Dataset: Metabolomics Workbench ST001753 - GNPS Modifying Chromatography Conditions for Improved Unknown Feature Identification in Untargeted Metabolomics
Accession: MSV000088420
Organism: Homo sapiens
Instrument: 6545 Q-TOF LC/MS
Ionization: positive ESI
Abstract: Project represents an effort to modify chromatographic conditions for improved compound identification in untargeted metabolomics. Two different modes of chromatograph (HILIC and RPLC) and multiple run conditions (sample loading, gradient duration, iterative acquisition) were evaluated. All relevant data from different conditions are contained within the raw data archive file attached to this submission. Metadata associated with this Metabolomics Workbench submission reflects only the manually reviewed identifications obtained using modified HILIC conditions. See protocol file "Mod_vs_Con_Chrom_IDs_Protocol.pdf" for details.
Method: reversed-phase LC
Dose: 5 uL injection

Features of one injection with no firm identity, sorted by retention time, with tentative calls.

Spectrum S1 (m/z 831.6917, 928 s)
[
1) 86.0961;53 C5H12N+
2) 184.0731;1000 C5H15NO4P+
3) 669.6544;58 C46H85O2+
4) 831.6913;521 C47H96N2O7P+ precursor
]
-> Likely formula C47H95N2O7P ([M+H]+, ion C47H96N2O7P+). (p = 0.73)

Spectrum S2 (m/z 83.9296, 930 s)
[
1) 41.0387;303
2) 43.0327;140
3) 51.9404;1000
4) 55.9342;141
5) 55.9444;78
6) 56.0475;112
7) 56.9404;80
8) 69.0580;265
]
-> Losses from the precursor: CO to 55.9342.

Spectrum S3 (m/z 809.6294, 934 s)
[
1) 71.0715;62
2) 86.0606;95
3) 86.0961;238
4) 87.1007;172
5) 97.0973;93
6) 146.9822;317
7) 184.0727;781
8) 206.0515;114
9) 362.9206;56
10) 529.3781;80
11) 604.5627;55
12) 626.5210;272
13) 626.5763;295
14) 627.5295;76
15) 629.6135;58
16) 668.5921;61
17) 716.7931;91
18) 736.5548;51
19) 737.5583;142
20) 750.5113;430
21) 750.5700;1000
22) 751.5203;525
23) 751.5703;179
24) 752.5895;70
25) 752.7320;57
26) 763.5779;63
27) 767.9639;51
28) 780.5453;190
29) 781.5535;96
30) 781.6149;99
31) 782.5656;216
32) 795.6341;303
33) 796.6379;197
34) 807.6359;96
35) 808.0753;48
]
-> By mass alone: 86.0961 C5H12N+, 86.0606 C4H8NO+.

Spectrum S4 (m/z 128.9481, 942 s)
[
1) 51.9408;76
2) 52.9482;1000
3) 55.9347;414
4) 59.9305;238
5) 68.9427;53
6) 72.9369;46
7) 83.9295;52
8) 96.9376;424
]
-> Likely inorganic or metal-containing ion. (p = 0.80)

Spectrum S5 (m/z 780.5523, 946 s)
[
1) 46.0656;73 C2H8N+
2) 60.0545;18
3) 86.0969;21 C5H12N+
4) 118.1204;7
5) 146.9830;47 C4H4O4P+
6) 184.0744;54 C12H10NO+
7) 200.9495;14
8) 226.9482;45
9) 294.9384;26
10) 362.9294;14
11) 376.9514;7
12) 441.2361;13
13) 442.8722;7
14) 464.8745;5
15) 507.8739;7
16) 508.8460;23
17) 536.8576;5
18) 575.5043;14
19) 576.8256;16
20) 597.4839;67
21) 644.6479;5
22) 698.2723;9
23) 716.8098;15
24) 721.4787;114 C39H71NaO8P+ (C3H9N lost)
25) 722.4842;26
26) 722.5369;9 C40H78NNaO6P+ (C2H2O2 lost)
27) 722.6588;14
28) 723.4153;7
29) 723.5317;22 C42H76O7P+ (H4NNaO lost)
30) 744.7233;5
31) 780.5480;1000 C42H80NNaO8P+ precursor
]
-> Likely the lipid PC 34:2 (C42H80NO8P, [M+Na]+). (p = 0.90)

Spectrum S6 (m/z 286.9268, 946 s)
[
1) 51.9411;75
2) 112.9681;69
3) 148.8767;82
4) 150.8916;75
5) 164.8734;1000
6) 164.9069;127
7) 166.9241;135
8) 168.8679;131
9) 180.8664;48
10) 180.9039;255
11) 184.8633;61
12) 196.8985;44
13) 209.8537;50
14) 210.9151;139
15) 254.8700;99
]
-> Likely inorganic or metal-containing ion. (p = 0.80)

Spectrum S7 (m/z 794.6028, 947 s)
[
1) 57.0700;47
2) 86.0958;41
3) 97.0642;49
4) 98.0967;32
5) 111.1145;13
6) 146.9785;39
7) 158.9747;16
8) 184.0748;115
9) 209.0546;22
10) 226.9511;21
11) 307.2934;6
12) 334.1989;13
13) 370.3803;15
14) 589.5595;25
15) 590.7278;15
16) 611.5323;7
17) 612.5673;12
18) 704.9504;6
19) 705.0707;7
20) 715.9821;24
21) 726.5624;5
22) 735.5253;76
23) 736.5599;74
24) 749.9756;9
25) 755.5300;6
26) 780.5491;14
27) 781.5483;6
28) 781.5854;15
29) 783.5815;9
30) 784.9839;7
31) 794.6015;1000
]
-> Losses from the precursor: C3H9N to 735.5253. By mass alone: 98.0967 C6H12N+, 86.0958 C5H12N+, 57.0700 C4H9+.

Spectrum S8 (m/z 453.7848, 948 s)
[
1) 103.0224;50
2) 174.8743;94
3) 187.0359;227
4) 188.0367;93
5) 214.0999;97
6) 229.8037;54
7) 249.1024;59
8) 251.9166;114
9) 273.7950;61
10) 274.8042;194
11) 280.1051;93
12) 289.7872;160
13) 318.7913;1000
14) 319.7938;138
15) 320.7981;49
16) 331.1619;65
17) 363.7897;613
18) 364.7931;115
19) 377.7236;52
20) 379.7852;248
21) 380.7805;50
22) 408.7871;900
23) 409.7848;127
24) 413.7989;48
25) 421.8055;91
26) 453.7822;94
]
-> Likely inorganic or metal-containing ion. (p = 0.80)

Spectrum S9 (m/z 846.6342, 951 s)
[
1) 43.0414;57
2) 46.0651;99 C2H8N+
3) 81.0684;31 C6H9+
4) 85.0984;15
5) 146.9811;43 C2H5NaO4P+
6) 184.0698;43
7) 226.9538;12
8) 336.9259;50
9) 504.7758;18
10) 508.2902;37 C26H46NaO6P+•
11) 547.4744;18
12) 560.8585;8
13) 566.2699;14
14) 581.2092;14
15) 641.5847;45
16) 642.5786;22
17) 663.5558;19
18) 663.7086;12
19) 679.7614;28
20) 725.4751;11
21) 734.8997;17
22) 779.5037;38
23) 787.5601;156 C45H81NaO7P+ (C3H9N lost)
24) 787.9000;19
25) 788.5707;52
26) 789.3752;15
27) 795.5892;41
28) 805.5316;14
29) 809.6508;17
30) 810.6403;37
31) 814.3975;12
32) 821.6422;55
33) 822.6546;25
34) 823.1475;24
35) 840.8470;12
36) 846.6325;1000 C48H90NNaO7P+ precursor
]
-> Likely the lipid PC O-40:4 (C48H90NO7P, [M+Na]+). This ion alone may not settle the call. (p = 0.74)

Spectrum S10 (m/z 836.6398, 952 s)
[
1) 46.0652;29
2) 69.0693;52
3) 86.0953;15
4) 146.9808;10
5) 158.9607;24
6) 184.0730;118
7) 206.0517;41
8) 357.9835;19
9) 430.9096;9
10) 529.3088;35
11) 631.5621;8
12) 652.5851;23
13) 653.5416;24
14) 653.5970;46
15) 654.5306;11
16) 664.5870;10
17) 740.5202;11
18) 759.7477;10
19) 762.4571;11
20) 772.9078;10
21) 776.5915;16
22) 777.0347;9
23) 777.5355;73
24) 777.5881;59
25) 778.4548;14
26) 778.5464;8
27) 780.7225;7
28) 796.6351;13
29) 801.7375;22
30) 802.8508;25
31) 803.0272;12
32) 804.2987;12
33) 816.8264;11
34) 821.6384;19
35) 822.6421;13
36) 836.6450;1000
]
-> By mass alone: 86.0953 C5H12N+, 69.0693 C5H9+, 46.0652 C2H8N+.

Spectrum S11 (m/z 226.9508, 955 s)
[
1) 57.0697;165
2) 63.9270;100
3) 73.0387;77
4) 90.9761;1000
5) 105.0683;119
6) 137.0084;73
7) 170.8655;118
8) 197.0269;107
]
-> Unassigned.

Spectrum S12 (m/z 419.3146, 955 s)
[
1) 43.0547;159 C3H7+
2) 57.0711;623
3) 71.0854;1000 C5H11+
4) 85.1007;352 C6H13+
5) 149.0233;702 C8H5O3+
6) 150.0269;49
7) 259.7963;49
8) 280.8217;46
9) 313.8886;52
10) 410.3023;57
]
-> Ion formula probably C26H43O4+. The call may need more than this one scan. (p = 0.65)

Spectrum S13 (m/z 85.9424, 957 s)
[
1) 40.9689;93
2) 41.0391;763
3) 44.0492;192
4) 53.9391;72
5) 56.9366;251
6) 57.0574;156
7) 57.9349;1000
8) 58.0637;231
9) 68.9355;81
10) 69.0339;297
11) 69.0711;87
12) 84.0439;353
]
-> Unassigned.

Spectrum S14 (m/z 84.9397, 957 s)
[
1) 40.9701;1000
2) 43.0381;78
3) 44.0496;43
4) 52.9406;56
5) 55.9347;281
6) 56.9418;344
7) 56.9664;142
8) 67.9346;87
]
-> Likely inorganic or metal-containing ion. (p = 0.80)

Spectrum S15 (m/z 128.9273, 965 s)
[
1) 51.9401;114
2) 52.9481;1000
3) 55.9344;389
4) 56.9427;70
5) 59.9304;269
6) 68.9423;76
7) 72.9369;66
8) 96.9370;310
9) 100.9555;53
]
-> Likely inorganic or metal-containing ion. (p = 0.80)

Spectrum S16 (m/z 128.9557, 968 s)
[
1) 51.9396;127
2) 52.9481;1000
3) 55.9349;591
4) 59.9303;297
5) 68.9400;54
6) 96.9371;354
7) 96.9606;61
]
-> Likely inorganic or metal-containing ion. (p = 0.80)
